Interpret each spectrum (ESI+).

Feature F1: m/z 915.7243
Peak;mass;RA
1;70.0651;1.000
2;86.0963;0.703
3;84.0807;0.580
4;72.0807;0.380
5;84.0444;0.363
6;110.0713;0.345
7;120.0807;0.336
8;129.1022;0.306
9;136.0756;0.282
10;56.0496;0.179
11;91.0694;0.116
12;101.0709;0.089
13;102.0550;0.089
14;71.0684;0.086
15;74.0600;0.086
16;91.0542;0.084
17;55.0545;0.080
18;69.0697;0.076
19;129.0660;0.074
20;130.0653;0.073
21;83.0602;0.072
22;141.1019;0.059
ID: Fragments with one fitting formula: 141.1019 C7H13N2O+, 136.0756 C8H10NO+, 130.0653 C9H8N+, 129.1022 C6H13N2O+, 129.0660 C5H9N2O2+, 120.0807 C8H10N+, 110.0713 C5H8N3+, 102.0550 C4H8NO2+, 101.0709 C4H9N2O+, 91.0542 C7H7+, 86.0963 C5H12N+, 84.0807 C5H10N+, 84.0444 C4H6NO+, 83.0602 C4H7N2+, 74.0600 C3H8NO+, 72.0807 C4H10N+, 70.0651 C4H8N+, 69.0697 C5H9+, 56.0496 C3H6N+, 55.0545 C4H7+. No confident formula. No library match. It comes off at 304 s.

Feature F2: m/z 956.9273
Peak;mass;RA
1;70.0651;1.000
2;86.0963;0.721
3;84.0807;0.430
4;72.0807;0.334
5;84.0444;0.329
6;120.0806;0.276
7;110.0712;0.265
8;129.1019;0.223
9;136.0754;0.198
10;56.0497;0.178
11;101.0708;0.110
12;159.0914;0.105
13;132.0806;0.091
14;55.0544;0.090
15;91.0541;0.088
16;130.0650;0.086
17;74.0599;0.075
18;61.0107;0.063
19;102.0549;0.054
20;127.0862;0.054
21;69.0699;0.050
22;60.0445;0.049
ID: Fragments with one fitting formula: 159.0914 C10H11N2+, 136.0754 C8H10NO+, 132.0806 C9H10N+, 130.0650 C9H8N+, 129.1019 C6H13N2O+, 127.0862 C6H11N2O+, 120.0806 C8H10N+, 110.0712 C5H8N3+, 102.0549 C4H8NO2+, 101.0708 C4H9N2O+, 91.0541 C7H7+, 86.0963 C5H12N+, 84.0807 C5H10N+, 84.0444 C4H6NO+, 74.0599 C3H8NO+, 72.0807 C4H10N+, 70.0651 C4H8N+, 69.0699 C5H9+, 56.0497 C3H6N+, 55.0544 C4H7+. No confident formula. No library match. It comes off at 304 s.

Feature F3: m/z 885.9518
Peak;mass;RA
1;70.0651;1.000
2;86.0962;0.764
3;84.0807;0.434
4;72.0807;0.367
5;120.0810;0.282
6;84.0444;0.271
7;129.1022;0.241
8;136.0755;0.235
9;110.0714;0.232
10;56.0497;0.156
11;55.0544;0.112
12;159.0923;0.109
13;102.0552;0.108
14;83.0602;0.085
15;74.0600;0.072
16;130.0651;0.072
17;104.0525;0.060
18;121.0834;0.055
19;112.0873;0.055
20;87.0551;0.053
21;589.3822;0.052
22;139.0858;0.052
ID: Fragments with one fitting formula: 136.0755 C8H10NO+, 130.0651 C9H8N+, 129.1022 C6H13N2O+, 120.0810 C8H10N+, 110.0714 C5H8N3+, 102.0552 C4H8NO2+, 87.0551 C3H7N2O+, 86.0962 C5H12N+, 84.0807 C5H10N+, 84.0444 C4H6NO+, 83.0602 C4H7N2+, 74.0600 C3H8NO+, 72.0807 C4H10N+, 70.0651 C4H8N+, 56.0497 C3H6N+, 55.0544 C4H7+. No confident formula. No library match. It comes off at 304 s.

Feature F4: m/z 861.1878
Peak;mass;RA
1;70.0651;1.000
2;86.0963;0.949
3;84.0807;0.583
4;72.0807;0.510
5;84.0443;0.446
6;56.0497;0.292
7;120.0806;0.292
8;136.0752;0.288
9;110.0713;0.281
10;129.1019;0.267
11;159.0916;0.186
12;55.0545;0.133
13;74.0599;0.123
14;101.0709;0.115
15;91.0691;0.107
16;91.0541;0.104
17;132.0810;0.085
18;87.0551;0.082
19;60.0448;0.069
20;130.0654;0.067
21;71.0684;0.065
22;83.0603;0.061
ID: Fragments with one fitting formula: 159.0916 C10H11N2+, 136.0752 C8H10NO+, 132.0810 C9H10N+, 130.0654 C9H8N+, 129.1019 C6H13N2O+, 120.0806 C8H10N+, 110.0713 C5H8N3+, 101.0709 C4H9N2O+, 91.0541 C7H7+, 87.0551 C3H7N2O+, 86.0963 C5H12N+, 84.0807 C5H10N+, 84.0443 C4H6NO+, 83.0603 C4H7N2+, 74.0599 C3H8NO+, 72.0807 C4H10N+, 70.0651 C4H8N+, 60.0448 C2H6NO+, 56.0497 C3H6N+, 55.0545 C4H7+. No confident formula. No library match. It comes off at 305 s.

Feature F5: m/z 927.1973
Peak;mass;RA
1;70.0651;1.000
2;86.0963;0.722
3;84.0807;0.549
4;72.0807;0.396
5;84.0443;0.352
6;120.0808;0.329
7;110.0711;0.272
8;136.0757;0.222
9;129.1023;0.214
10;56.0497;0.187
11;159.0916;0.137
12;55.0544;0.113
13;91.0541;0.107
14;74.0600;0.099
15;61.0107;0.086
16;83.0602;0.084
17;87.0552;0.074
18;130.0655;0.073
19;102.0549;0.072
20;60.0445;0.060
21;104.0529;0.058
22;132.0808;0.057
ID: Fragments with one fitting formula: 159.0916 C10H11N2+, 136.0757 C8H10NO+, 132.0808 C9H10N+, 130.0655 C9H8N+, 129.1023 C6H13N2O+, 120.0808 C8H10N+, 110.0711 C5H8N3+, 102.0549 C4H8NO2+, 91.0541 C7H7+, 87.0552 C3H7N2O+, 86.0963 C5H12N+, 84.0807 C5H10N+, 84.0443 C4H6NO+, 83.0602 C4H7N2+, 74.0600 C3H8NO+, 72.0807 C4H10N+, 70.0651 C4H8N+, 60.0445 C2H6NO+, 56.0497 C3H6N+, 55.0544 C4H7+. No confident formula. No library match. It comes off at 305 s.

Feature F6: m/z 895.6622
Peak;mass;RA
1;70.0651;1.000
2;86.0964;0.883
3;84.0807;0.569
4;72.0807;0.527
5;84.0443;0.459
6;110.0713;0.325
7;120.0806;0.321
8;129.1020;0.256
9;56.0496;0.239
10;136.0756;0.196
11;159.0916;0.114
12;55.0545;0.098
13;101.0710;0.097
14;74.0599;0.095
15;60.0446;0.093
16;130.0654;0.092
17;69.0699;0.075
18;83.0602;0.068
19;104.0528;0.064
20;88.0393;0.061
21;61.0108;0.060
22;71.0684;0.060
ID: Fragments with one fitting formula: 159.0916 C10H11N2+, 136.0756 C8H10NO+, 130.0654 C9H8N+, 129.1020 C6H13N2O+, 120.0806 C8H10N+, 110.0713 C5H8N3+, 101.0710 C4H9N2O+, 88.0393 C3H6NO2+, 86.0964 C5H12N+, 84.0807 C5H10N+, 84.0443 C4H6NO+, 83.0602 C4H7N2+, 74.0599 C3H8NO+, 72.0807 C4H10N+, 70.0651 C4H8N+, 69.0699 C5H9+, 60.0446 C2H6NO+, 56.0496 C3H6N+, 55.0545 C4H7+. No confident formula. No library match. It comes off at 305 s.

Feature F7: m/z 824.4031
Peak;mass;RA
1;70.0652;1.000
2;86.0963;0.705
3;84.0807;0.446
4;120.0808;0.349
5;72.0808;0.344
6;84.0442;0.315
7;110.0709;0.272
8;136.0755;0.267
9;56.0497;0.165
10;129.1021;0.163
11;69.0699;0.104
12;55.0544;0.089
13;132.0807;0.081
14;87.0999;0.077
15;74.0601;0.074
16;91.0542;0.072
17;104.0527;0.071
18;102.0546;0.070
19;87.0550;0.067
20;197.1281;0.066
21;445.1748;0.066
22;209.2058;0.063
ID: Fragments with one fitting formula: 136.0755 C8H10NO+, 132.0807 C9H10N+, 129.1021 C6H13N2O+, 120.0808 C8H10N+, 110.0709 C5H8N3+, 102.0546 C4H8NO2+, 91.0542 C7H7+, 87.0550 C3H7N2O+, 86.0963 C5H12N+, 84.0807 C5H10N+, 84.0442 C4H6NO+, 74.0601 C3H8NO+, 72.0808 C4H10N+, 70.0652 C4H8N+, 69.0699 C5H9+, 56.0497 C3H6N+, 55.0544 C4H7+. No confident formula. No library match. It comes off at 306 s.

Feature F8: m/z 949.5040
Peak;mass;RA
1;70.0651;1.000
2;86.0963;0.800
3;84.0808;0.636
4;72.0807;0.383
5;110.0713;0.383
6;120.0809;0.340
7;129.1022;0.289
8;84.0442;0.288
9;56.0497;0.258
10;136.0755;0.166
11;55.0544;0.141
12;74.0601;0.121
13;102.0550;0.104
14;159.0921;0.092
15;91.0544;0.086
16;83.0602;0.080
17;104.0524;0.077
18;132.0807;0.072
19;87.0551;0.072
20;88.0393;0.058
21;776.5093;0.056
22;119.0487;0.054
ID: Fragments with one fitting formula: 159.0921 C10H11N2+, 136.0755 C8H10NO+, 132.0807 C9H10N+, 129.1022 C6H13N2O+, 120.0809 C8H10N+, 110.0713 C5H8N3+, 102.0550 C4H8NO2+, 91.0544 C7H7+, 88.0393 C3H6NO2+, 87.0551 C3H7N2O+, 86.0963 C5H12N+, 84.0808 C5H10N+, 84.0442 C4H6NO+, 83.0602 C4H7N2+, 74.0601 C3H8NO+, 72.0807 C4H10N+, 70.0651 C4H8N+, 56.0497 C3H6N+, 55.0544 C4H7+. No confident formula. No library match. It comes off at 306 s.

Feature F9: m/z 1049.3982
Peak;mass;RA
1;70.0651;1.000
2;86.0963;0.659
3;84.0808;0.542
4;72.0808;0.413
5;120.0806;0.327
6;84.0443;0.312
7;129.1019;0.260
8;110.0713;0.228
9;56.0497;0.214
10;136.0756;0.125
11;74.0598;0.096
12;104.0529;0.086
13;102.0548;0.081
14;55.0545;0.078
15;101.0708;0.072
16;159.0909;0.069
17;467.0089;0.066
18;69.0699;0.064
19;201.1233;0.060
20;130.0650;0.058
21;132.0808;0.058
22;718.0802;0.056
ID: Fragments with one fitting formula: 159.0909 C10H11N2+, 136.0756 C8H10NO+, 132.0808 C9H10N+, 130.0650 C9H8N+, 129.1019 C6H13N2O+, 120.0806 C8H10N+, 110.0713 C5H8N3+, 102.0548 C4H8NO2+, 101.0708 C4H9N2O+, 86.0963 C5H12N+, 84.0808 C5H10N+, 84.0443 C4H6NO+, 74.0598 C3H8NO+, 72.0808 C4H10N+, 70.0651 C4H8N+, 69.0699 C5H9+, 56.0497 C3H6N+, 55.0545 C4H7+. No confident formula. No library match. It comes off at 307 s.

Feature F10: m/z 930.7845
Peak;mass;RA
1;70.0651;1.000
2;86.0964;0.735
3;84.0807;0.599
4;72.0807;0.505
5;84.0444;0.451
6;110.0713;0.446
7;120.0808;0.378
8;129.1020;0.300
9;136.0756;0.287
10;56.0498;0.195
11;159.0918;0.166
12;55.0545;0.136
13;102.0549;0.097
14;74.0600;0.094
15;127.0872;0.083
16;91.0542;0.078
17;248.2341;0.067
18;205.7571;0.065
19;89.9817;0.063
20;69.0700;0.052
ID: Fragments with one fitting formula: 159.0918 C10H11N2+, 136.0756 C8H10NO+, 129.1020 C6H13N2O+, 120.0808 C8H10N+, 110.0713 C5H8N3+, 102.0549 C4H8NO2+, 91.0542 C7H7+, 86.0964 C5H12N+, 84.0807 C5H10N+, 84.0444 C4H6NO+, 74.0600 C3H8NO+, 72.0807 C4H10N+, 70.0651 C4H8N+, 69.0700 C5H9+, 56.0498 C3H6N+, 55.0545 C4H7+. No confident formula. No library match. It comes off at 309 s.

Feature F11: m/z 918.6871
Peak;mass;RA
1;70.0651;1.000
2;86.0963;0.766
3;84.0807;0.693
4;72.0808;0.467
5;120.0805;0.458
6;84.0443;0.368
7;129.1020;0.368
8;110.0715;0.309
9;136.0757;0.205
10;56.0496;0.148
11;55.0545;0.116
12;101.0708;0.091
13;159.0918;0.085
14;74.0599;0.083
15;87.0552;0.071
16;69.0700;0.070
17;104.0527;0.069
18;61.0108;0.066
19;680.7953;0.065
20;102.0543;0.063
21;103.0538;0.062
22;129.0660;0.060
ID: Fragments with one fitting formula: 159.0918 C10H11N2+, 136.0757 C8H10NO+, 129.1020 C6H13N2O+, 129.0660 C5H9N2O2+, 120.0805 C8H10N+, 110.0715 C5H8N3+, 103.0538 C8H7+, 102.0543 C4H8NO2+, 101.0708 C4H9N2O+, 87.0552 C3H7N2O+, 86.0963 C5H12N+, 84.0807 C5H10N+, 84.0443 C4H6NO+, 74.0599 C3H8NO+, 72.0808 C4H10N+, 70.0651 C4H8N+, 69.0700 C5H9+, 56.0496 C3H6N+, 55.0545 C4H7+. No confident formula. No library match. It comes off at 310 s.

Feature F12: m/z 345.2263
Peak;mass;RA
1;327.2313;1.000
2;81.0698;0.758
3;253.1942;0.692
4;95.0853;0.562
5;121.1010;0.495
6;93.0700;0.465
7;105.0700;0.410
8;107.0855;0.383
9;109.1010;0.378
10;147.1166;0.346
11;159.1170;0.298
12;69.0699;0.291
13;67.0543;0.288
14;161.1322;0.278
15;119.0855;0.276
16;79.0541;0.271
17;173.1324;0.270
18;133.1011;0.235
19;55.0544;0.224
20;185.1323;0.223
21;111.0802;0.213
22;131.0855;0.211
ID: Composition C18H33O6+; not identified further. Another ion of the same compound would help confirm this. It comes off at 316 s.
Peaks:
m/z 55.0544 C4H7+
m/z 67.0543 C5H7+
m/z 69.0699 C5H9+
m/z 79.0541 C6H7+
m/z 81.0698 C6H9+
m/z 93.0700 C7H9+
m/z 95.0853 C7H11+
m/z 105.0700 C8H9+
m/z 107.0855 C8H11+
m/z 109.1010 C8H13+
m/z 111.0802 C7H11O+
m/z 119.0855 C9H11+
m/z 121.1010 C9H13+
m/z 131.0855 C10H11+
m/z 133.1011 C10H13+
m/z 147.1166 C11H15+
m/z 159.1170 C12H15+
m/z 161.1322 C12H17+
m/z 173.1324 C13H17+
m/z 185.1323 C14H17+

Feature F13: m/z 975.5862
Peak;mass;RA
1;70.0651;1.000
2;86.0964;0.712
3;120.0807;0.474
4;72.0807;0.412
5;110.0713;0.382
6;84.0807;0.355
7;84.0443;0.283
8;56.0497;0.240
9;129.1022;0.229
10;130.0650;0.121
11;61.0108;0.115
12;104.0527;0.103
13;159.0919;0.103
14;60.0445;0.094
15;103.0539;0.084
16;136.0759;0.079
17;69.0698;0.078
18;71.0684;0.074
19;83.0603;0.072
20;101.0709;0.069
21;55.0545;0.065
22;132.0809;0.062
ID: Fragments with one fitting formula: 159.0919 C10H11N2+, 136.0759 C8H10NO+, 132.0809 C9H10N+, 130.0650 C9H8N+, 129.1022 C6H13N2O+, 120.0807 C8H10N+, 110.0713 C5H8N3+, 103.0539 C8H7+, 101.0709 C4H9N2O+, 86.0964 C5H12N+, 84.0807 C5H10N+, 84.0443 C4H6NO+, 83.0603 C4H7N2+, 72.0807 C4H10N+, 70.0651 C4H8N+, 69.0698 C5H9+, 60.0445 C2H6NO+, 56.0497 C3H6N+, 55.0545 C4H7+. No confident formula. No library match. It comes off at 334 s.

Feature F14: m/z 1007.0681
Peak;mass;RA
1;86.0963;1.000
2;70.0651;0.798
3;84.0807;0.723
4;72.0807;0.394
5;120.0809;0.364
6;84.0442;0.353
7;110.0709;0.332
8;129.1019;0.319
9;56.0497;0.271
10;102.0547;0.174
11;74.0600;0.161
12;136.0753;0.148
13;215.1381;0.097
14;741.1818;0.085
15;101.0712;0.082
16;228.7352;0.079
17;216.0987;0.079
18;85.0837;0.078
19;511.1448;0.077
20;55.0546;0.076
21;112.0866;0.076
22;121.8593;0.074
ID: Fragments with one fitting formula: 136.0753 C8H10NO+, 129.1019 C6H13N2O+, 120.0809 C8H10N+, 112.0866 C5H10N3+, 110.0709 C5H8N3+, 102.0547 C4H8NO2+, 101.0712 C4H9N2O+, 86.0963 C5H12N+, 84.0807 C5H10N+, 84.0442 C4H6NO+, 74.0600 C3H8NO+, 72.0807 C4H10N+, 70.0651 C4H8N+, 56.0497 C3H6N+, 55.0546 C4H7+. No confident formula. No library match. It comes off at 335 s.

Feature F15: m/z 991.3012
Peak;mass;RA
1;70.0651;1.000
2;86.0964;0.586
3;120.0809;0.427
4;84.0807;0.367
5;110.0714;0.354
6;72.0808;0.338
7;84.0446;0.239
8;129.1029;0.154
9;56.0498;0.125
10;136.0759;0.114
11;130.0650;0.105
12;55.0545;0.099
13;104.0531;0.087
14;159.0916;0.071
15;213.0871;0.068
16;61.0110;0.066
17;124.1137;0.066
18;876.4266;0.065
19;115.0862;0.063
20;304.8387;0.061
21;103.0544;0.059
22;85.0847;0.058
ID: Fragments with one fitting formula: 159.0916 C10H11N2+, 136.0759 C8H10NO+, 130.0650 C9H8N+, 120.0809 C8H10N+, 115.0862 C5H11N2O+, 110.0714 C5H8N3+, 103.0544 C8H7+, 86.0964 C5H12N+, 84.0807 C5H10N+, 84.0446 C4H6NO+, 72.0808 C4H10N+, 70.0651 C4H8N+, 56.0498 C3H6N+, 55.0545 C4H7+. No confident formula. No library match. It comes off at 335 s.

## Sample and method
Organism or sample type: Mus musculus
Mass spectrometer: Q Exactive
Preparation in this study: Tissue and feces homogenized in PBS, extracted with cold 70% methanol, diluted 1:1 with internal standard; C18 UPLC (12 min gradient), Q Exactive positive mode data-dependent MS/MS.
Extract: 70% methanol
Material: cecum
Genotype: Baat knockout
Study: BAAT knockout mouse metabolome
Tags: Mouse, bile acid, BAAT
